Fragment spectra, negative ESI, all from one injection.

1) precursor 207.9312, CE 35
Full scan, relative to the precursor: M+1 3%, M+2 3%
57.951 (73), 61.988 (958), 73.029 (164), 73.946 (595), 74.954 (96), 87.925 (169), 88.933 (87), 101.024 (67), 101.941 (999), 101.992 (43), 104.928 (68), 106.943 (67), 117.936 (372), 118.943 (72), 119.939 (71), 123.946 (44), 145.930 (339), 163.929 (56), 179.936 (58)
Likely inorganic or metal-containing ion. (p = 0.80). tR 0.0 min.

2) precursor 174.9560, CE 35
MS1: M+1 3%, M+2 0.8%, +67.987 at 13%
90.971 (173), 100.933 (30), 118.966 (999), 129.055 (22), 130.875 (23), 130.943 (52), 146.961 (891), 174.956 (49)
Reads as calcium adduct ion (CaC3H3O6-). (p = 0.89). tR 0.0 min.

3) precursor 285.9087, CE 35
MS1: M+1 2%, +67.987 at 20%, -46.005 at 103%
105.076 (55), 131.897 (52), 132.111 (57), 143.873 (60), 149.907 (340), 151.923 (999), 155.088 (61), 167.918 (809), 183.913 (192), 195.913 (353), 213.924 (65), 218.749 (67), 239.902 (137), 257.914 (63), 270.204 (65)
Likely inorganic or metal-containing ion. (p = 0.80). tR 0.1 min.

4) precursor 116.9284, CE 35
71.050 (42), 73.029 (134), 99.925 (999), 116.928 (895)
Likely inorganic or metal-containing ion. (p = 0.65). tR 0.0 min.

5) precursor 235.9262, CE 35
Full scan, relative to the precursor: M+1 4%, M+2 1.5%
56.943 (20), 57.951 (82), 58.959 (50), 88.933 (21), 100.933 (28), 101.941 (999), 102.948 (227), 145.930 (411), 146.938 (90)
Likely inorganic or metal-containing ion. (p = 0.80). tR 0.0 min.

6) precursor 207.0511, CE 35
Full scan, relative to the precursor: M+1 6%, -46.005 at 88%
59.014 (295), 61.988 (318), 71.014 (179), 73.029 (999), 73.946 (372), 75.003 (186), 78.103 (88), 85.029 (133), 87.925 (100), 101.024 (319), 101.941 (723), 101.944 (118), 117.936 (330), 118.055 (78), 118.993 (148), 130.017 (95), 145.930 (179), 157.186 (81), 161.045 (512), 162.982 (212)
Composition C7H11O7-; not identified further. This scan alone may not settle the call. Some main peaks are unassigned, so the spectrum may be mixed. tR 0.1 min.

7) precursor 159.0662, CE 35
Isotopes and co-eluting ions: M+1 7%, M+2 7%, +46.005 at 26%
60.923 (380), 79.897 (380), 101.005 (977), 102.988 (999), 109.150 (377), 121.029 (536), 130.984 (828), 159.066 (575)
Tentative composition C7H11O4-. This scan alone may not settle the call. Some main peaks are unassigned, so the spectrum may be mixed. tR 0.1 min.

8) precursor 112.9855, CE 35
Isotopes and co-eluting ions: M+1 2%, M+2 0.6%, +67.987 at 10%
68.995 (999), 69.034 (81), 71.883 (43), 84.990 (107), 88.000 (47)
Likely Trifluoroacetic acid, O=C(O)C(F)(F)F (C2HF3O2, [M-H]-). (p = 0.81). tR 0.0 min.
Structure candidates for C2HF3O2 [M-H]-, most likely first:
  Trifluoroacetic acid, O=C(O)C(F)(F)F (81%)
  something else (19%)
Peak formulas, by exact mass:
  84.990 = CF3O-
  68.995 = CF3-

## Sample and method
Source: Homo sapiens
Mass spectrometer: Thermo Fusion Tribrid Orbitrap
Preparation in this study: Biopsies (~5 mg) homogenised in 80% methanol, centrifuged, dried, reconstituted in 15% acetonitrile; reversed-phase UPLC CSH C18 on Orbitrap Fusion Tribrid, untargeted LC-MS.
Material: colon biopsy
Clinical group: ulcerative colitis
Treatment: before FMT-AID
Run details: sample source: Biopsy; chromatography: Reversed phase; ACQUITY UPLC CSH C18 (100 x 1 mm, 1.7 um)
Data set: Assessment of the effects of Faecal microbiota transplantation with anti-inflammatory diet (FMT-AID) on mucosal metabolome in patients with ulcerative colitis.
